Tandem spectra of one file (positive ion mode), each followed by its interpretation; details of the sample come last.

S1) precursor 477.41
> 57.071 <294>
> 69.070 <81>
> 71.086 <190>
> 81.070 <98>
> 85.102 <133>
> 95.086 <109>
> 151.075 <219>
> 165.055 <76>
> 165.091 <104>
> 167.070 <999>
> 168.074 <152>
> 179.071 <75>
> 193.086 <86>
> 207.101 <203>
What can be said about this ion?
By mass alone: 95.086 C7H11+, 85.102 C6H13+, 81.070 C6H9+, 71.086 C5H11+, 69.070 C5H9+, 57.071 C4H9+. No confident formula. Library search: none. Observed at 9.1 min.

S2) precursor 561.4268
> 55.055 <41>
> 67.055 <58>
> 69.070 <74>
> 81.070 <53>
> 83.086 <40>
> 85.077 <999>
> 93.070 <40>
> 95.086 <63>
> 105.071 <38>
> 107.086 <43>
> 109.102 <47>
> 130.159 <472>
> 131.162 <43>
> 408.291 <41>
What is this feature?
By mass alone: 130.159 C8H20N+, 95.086 C7H11+, 85.077 C4H9N2+, 81.070 C6H9+, 69.070 C5H9+, 67.055 C5H7+. No confident formula. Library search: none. Observed at 9.1 min.

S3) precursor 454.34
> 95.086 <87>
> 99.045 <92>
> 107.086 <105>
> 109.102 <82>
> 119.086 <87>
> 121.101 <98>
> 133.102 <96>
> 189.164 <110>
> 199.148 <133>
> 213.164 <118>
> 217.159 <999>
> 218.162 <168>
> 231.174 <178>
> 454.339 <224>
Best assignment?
Ion formula C30H45O3+; adduct and structure open. The selected precursor is its M+1 isotope peak. Observed at 9.2 min.

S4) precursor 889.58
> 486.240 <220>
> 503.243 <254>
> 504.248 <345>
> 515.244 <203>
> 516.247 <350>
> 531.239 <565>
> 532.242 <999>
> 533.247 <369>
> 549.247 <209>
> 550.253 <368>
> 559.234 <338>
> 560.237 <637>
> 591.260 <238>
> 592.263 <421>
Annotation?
No confident formula. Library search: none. Observed at 9.2 min.

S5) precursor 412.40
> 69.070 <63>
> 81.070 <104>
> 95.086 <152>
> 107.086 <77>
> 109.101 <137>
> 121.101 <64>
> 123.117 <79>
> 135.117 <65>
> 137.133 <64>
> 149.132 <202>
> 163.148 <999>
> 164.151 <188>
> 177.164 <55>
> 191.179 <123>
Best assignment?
By mass alone: 163.148 C12H19+, 149.132 C11H17+, 137.133 C10H17+, 123.117 C9H15+, 109.101 C8H13+, 107.086 C8H11+, 95.086 C7H11+, 81.070 C6H9+, 69.070 C5H9+. No confident formula. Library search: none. Observed at 9.2 min.

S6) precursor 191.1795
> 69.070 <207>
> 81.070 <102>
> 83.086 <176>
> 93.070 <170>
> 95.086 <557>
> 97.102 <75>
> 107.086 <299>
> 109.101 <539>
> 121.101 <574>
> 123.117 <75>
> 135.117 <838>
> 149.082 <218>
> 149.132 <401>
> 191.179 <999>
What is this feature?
By mass alone: 149.132 C11H17+, 123.117 C9H15+, 109.101 C8H13+, 107.086 C8H11+, 97.102 C7H13+, 95.086 C7H11+, 93.070 C7H9+, 83.086 C6H11+, 81.070 C6H9+, 69.070 C5H9+. No confident formula. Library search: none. Observed at 9.2 min.

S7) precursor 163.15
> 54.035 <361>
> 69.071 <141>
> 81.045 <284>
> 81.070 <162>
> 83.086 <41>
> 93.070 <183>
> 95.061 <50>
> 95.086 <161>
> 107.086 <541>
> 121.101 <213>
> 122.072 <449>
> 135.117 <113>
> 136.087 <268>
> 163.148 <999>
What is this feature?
By mass alone: 107.086 C8H11+, 95.086 C7H11+, 93.070 C7H9+, 83.086 C6H11+, 81.070 C6H9+, 69.071 C5H9+. No confident formula. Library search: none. Observed at 9.2 min.

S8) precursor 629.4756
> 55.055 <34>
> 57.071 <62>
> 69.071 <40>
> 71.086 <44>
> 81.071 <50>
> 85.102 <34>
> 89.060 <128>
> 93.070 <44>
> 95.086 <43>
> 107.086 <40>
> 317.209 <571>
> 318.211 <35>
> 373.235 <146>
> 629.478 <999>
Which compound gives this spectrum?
By mass alone: 107.086 C8H11+, 95.086 C7H11+, 93.070 C7H9+, 89.060 C4H9O2+, 85.102 C6H13+, 81.071 C6H9+, 71.086 C5H11+, 69.071 C5H9+, 57.071 C4H9+, 55.055 C4H7+. Commonly read as 89.060 (polyethylene glycol unit), though other structures fit. No confident formula. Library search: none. Observed at 9.2 min.

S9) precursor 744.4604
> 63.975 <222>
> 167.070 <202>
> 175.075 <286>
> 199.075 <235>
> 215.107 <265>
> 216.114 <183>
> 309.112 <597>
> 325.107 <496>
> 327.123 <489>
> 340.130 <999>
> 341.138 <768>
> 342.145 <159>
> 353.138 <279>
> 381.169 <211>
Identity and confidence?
No confident formula. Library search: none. Observed at 9.3 min.

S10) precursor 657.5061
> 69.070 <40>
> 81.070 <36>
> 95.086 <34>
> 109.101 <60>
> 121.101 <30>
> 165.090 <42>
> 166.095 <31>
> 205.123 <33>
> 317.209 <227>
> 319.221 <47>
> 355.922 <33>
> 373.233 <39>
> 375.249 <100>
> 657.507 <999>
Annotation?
By mass alone: 109.101 C8H13+, 95.086 C7H11+, 81.070 C6H9+, 69.070 C5H9+. No confident formula. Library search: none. Observed at 9.7 min.

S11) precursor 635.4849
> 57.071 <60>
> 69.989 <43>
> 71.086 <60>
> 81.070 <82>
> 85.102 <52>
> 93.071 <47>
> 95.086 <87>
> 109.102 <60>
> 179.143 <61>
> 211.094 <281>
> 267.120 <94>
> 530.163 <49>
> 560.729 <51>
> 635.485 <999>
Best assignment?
By mass alone: 109.102 C8H13+, 95.086 C7H11+, 93.071 C7H9+, 85.102 C6H13+, 81.070 C6H9+, 71.086 C5H11+, 57.071 C4H9+. No confident formula. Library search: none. Observed at 9.7 min.

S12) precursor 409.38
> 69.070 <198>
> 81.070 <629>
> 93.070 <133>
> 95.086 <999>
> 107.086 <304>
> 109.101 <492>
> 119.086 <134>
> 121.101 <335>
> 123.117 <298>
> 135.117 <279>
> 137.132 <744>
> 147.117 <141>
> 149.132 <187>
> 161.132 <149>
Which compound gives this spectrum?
By mass alone: 161.132 C12H17+, 149.132 C11H17+, 147.117 C11H15+, 137.132 C10H17+, 123.117 C9H15+, 119.086 C9H11+, 109.101 C8H13+, 107.086 C8H11+, 95.086 C7H11+, 93.070 C7H9+, 81.070 C6H9+, 69.070 C5H9+. No confident formula. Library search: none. Observed at 9.7 min.

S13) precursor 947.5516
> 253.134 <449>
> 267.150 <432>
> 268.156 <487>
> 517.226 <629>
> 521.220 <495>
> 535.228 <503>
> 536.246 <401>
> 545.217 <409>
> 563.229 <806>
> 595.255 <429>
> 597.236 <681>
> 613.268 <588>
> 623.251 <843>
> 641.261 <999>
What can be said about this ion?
No confident formula. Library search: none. Observed at 9.9 min.

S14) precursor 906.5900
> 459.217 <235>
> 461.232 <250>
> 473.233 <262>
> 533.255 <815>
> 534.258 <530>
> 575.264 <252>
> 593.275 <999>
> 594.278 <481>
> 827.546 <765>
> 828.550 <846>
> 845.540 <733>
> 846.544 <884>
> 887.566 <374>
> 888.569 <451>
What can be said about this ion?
No confident formula. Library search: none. Observed at 10.2 min.

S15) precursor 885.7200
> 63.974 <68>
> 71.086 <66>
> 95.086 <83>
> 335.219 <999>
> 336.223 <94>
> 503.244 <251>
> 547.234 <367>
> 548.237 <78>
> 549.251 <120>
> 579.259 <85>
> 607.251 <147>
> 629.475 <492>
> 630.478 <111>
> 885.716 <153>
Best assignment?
By mass alone: 95.086 C7H11+, 71.086 C5H11+. No confident formula. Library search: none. Observed at 10.2 min.

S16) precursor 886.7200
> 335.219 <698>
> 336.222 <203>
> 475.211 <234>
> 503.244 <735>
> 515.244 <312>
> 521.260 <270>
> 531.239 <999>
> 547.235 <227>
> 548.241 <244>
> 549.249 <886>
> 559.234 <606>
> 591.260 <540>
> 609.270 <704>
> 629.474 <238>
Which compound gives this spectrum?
No confident formula. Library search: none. Observed at 10.2 min.

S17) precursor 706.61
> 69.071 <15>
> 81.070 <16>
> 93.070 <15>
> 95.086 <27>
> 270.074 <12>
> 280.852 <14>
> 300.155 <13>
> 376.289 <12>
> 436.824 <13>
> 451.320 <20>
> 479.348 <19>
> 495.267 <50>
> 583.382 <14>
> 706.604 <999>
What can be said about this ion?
By mass alone: 95.086 C7H11+, 93.070 C7H9+, 81.070 C6H9+, 69.071 C5H9+. No confident formula. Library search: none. Observed at 10.2 min.

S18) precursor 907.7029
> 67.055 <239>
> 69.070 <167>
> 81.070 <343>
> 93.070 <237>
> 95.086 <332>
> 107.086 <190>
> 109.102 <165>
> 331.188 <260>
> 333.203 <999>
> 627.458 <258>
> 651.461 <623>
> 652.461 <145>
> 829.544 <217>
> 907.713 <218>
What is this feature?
By mass alone: 109.102 C8H13+, 107.086 C8H11+, 95.086 C7H11+, 93.070 C7H9+, 81.070 C6H9+, 69.070 C5H9+, 67.055 C5H7+. No confident formula. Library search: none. Observed at 10.2 min.

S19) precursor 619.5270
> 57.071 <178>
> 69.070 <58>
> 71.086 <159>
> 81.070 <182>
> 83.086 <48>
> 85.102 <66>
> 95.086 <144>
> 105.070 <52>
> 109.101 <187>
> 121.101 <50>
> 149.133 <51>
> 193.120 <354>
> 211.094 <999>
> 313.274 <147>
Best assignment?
By mass alone: 149.133 C11H17+, 109.101 C8H13+, 105.070 C8H9+, 95.086 C7H11+, 85.102 C6H13+, 81.070 C6H9+, 71.086 C5H11+, 69.070 C5H9+, 57.071 C4H9+. No confident formula. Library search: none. Observed at 10.3 min.

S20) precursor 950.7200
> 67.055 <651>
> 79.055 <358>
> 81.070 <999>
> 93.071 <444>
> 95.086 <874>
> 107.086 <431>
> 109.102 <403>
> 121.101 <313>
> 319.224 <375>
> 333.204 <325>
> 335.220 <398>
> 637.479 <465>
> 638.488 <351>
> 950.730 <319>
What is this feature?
By mass alone: 109.102 C8H13+, 107.086 C8H11+, 95.086 C7H11+, 93.071 C7H9+, 81.070 C6H9+, 79.055 C6H7+, 67.055 C5H7+. No confident formula. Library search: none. Observed at 10.3 min.

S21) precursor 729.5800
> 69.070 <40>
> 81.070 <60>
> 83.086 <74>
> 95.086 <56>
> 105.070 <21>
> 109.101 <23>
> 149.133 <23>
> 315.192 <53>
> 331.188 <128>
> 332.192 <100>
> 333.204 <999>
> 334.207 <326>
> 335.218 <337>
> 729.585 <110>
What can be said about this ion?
By mass alone: 95.086 C7H11+, 83.086 C6H11+, 81.070 C6H9+. No confident formula. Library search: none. Observed at 10.3 min.

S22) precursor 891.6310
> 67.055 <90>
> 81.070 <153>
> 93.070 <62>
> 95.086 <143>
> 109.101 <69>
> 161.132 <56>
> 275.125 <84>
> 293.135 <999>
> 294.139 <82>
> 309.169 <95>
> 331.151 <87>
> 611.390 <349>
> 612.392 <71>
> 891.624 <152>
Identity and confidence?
By mass alone: 161.132 C12H17+, 109.101 C8H13+, 95.086 C7H11+, 93.070 C7H9+, 81.070 C6H9+, 67.055 C5H7+. No confident formula. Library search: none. Observed at 10.3 min.

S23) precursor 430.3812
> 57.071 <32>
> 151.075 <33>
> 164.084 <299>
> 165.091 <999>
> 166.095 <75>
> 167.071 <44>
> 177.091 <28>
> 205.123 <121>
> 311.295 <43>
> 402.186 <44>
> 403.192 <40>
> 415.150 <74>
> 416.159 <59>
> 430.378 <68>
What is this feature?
No confident formula. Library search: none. Observed at 10.5 min.

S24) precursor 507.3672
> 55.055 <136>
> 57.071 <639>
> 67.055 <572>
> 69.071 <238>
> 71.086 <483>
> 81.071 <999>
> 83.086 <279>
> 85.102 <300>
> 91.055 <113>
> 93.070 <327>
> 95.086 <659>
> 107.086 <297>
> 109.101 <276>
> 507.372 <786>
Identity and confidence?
By mass alone: 109.101 C8H13+, 107.086 C8H11+, 95.086 C7H11+, 93.070 C7H9+, 91.055 C7H7+, 85.102 C6H13+, 83.086 C6H11+, 81.071 C6H9+, 71.086 C5H11+, 69.071 C5H9+, 67.055 C5H7+, 57.071 C4H9+, 55.055 C4H7+. No confident formula. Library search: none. Observed at 10.6 min.

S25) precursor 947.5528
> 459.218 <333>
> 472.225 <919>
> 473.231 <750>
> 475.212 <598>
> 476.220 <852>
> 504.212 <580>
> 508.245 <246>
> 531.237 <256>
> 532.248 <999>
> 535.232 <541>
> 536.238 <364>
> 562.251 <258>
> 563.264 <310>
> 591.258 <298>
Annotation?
No confident formula. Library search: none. Observed at 10.7 min.

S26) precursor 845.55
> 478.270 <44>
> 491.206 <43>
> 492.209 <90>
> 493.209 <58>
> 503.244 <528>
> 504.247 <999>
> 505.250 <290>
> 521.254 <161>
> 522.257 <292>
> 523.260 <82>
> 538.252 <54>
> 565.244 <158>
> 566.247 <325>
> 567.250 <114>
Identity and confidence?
Best ion formula, uncertain: C53H71N4O5+. The selected precursor is its M+2 isotope peak. Observed at 10.9 min.

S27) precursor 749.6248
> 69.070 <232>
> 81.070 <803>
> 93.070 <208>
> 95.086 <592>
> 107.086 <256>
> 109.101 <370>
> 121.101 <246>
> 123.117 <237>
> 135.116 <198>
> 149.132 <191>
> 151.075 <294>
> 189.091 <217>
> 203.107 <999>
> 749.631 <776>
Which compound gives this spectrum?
By mass alone: 149.132 C11H17+, 123.117 C9H15+, 109.101 C8H13+, 107.086 C8H11+, 95.086 C7H11+, 93.070 C7H9+, 81.070 C6H9+, 69.070 C5H9+. No confident formula. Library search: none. Observed at 11.0 min.

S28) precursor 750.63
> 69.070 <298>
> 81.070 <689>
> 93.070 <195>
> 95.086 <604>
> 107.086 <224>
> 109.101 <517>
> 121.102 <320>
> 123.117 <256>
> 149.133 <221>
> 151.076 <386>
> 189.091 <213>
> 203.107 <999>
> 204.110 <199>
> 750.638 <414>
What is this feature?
By mass alone: 149.133 C11H17+, 123.117 C9H15+, 109.101 C8H13+, 107.086 C8H11+, 95.086 C7H11+, 93.070 C7H9+, 81.070 C6H9+, 69.070 C5H9+. No confident formula. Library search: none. Observed at 11.0 min.

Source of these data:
Organism: Euphorbiaceae
MS platform: Q-Exactive Plus
Preparation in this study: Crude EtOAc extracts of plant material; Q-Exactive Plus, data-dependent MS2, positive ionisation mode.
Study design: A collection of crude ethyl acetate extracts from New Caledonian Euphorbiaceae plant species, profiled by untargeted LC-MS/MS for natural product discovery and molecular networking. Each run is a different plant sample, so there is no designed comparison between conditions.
Material: plant crude extract
Extract: ethyl acetate
Method: Q-Exactive Plus, ddMS2, positive mode
Setting: New Caledonia
Project: New Caledonian Euphorbiaceae part1
Accession: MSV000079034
